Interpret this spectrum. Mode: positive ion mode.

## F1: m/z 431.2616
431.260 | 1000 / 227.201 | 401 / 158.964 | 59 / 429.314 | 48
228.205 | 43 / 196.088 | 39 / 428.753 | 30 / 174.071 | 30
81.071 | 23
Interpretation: Candidate ion formulas, none certain: C26H39O3S+, score 0.08. Eluted at 415 s.

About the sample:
Source given for the study: Marine Sediment
Mass spectrometer: impact
Study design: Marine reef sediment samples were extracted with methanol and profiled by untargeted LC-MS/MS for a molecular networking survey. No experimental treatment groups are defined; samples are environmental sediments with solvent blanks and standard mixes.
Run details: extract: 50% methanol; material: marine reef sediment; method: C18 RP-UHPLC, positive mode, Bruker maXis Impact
Study: SEED Sediment Samples Dec 2018
